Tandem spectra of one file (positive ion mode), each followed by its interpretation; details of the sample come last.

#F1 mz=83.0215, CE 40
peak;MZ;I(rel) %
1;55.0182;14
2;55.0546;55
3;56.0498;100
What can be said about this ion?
Best ion formula, uncertain: CH4N2NaO+. Much of the strong signal is not assigned to this ion. Elutes at 43 s.

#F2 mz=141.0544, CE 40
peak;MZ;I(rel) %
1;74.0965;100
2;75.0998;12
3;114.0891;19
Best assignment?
Best ion formula, uncertain: C7H9O3+. Elutes at 46 s.

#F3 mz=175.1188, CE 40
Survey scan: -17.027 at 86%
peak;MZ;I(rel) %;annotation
1;70.0652;100;C4H8N+
2;113.0707;55;C5H9N2O+
3;114.0548;8;C5H8NO2+
4;115.0864;7;C5H11N2O+
5;116.0706;4;C5H10NO2+ (*CCCC(N)C(=O)O)
6;159.0763;38;
What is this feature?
Likely Arginine, NC(N)=NCCCC(N)C(=O)O (C6H14N4O2, [M+H]+). Likely class: Carboxylic acids and derivatives. Elutes at 48 s.
Ranked candidates for C6H14N4O2 [M+H]+: Arginine, NC(N)=NCCCC(N)C(=O)O 86%; other 14%

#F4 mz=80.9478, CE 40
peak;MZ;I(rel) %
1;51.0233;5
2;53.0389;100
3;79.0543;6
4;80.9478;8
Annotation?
No confident formula. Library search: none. Elutes at 44 s.

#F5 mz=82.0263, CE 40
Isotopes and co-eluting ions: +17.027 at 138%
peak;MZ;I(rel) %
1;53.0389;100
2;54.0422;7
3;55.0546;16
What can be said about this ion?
No confident formula. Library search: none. Elutes at 43 s.

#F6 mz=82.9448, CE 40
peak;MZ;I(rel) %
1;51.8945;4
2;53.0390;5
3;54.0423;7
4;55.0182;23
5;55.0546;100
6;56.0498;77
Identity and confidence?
No confident formula. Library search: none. The spectrum may be mixed. Elutes at 44 s.

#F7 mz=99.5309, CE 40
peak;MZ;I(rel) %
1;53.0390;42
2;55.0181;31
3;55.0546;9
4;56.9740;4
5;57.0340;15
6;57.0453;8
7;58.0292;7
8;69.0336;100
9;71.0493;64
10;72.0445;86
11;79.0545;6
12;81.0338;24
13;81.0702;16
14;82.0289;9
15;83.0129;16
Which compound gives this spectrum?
No confident formula. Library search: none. The spectrum may be mixed. Elutes at 43 s.

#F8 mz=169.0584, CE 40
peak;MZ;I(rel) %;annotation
1;56.0498;45;C3H6N+
2;57.0532;4;
3;69.0336;6;C4H5O+
4;74.0237;100;C2H4NO2+
5;75.0269;6;
6;76.0280;8;
7;77.0222;18;
8;102.0549;21;C4H8NO2+ (*CCC(N)C(=O)O)
9;126.0215;9;
10;151.0220;10;
Identity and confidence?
Likely Glutamine, NC(=O)CCC(N)C(=O)O (C5H10N2O3, [M+Na]+). Likely class: Carboxylic acids and derivatives. This ion alone may not settle the call. The spectrum may be mixed. Elutes at 47 s.

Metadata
Species: Canis lupus familiaris
Mass spectrometer: Thermo Q Exactive Orbitrap
Sample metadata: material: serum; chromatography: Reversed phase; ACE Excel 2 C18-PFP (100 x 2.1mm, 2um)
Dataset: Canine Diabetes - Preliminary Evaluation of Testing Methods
